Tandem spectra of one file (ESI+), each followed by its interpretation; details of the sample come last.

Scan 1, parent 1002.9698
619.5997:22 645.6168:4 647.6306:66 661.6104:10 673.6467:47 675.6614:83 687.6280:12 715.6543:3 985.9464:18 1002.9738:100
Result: Ion formula C65H128NO5+; adduct and structure open. Class: Glycerolipids. Confidence 0.93. Elutes at 12.6 min.
Annotated peaks: 1002.9738 = C65H128NO5+ (precursor) | 673.6467 = C45H85O3+ | 661.6104 = C43H81O4+ | 647.6306 = C43H83O3+ | 645.6168 = C43H81O3+ | 619.5997 = C41H79O3+

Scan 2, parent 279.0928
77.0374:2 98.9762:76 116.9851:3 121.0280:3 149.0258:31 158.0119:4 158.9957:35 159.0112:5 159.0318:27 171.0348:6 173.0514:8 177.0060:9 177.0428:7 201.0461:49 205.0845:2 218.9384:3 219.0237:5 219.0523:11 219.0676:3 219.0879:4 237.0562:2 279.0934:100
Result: Ion formula C18H16OP+; adduct and structure open. Much of the strong signal is not assigned to this ion. Elutes at 10.8 min.

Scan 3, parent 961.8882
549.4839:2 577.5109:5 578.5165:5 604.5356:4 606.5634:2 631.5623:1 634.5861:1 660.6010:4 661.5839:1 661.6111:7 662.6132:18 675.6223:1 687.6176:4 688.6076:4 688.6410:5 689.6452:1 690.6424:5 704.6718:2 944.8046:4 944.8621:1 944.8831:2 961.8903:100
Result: Best ion formula, uncertain: C60H117N2O6+. Another ion of the same compound would help confirm this. Confidence 0.71. Elutes at 11.3 min.
Annotated peaks: 961.8903 = C60H117N2O6+ (precursor) | 944.8621 = C60H114NO6+ (NH3 lost) | 690.6424 = C44H84NO4+ | 688.6410 = C45H84O4+• | 687.6176 = C44H81NO4+• | 675.6223 = C39H83N2O6+ | 631.5623 = C36H75N2O6+ | 578.5165 = C36H68NO4+ | 549.4839 = C30H65N2O6+

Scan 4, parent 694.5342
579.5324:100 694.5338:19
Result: Formula candidates: C39H72N3O7+, score 0.31. Elutes at 12.1 min.

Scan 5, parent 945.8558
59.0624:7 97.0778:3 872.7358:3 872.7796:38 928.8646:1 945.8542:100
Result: Best ion formula, uncertain: C59H113N2O6+. Another ion of the same compound would help confirm this. Confidence 0.61. Elutes at 10.9 min.
Annotated peaks: 945.8542 = C59H113N2O6+ (precursor) | 872.7796 = C56H104O6+•

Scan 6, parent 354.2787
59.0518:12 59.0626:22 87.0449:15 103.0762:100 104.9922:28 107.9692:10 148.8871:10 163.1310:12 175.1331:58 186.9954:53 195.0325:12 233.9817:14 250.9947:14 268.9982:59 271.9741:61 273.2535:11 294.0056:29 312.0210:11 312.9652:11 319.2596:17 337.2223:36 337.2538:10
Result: Precursor loses NH3 to 337.2538. Small ions: 103.0762 C5H11O2+, 87.0449 C4H7O2+. Elutes at 12.0 min.

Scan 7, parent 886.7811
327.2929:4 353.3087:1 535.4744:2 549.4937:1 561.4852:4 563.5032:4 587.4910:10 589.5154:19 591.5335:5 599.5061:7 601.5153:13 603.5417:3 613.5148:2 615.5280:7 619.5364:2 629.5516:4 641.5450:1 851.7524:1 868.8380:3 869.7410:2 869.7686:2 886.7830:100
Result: Ion formula C56H104NO6+; adduct and structure open. Elutes at 10.4 min.

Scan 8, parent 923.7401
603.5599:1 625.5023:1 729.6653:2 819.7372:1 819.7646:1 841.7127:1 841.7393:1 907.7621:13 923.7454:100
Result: Ion formula C57H104KO6+; adduct and structure open. Another ion of the same compound would help confirm this. Elutes at 10.7 min.

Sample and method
Sample origin: Mus musculus
Health: diabetic
Genotype: db/db diabetic
Method: positive ion mode
Material: Retina
Study: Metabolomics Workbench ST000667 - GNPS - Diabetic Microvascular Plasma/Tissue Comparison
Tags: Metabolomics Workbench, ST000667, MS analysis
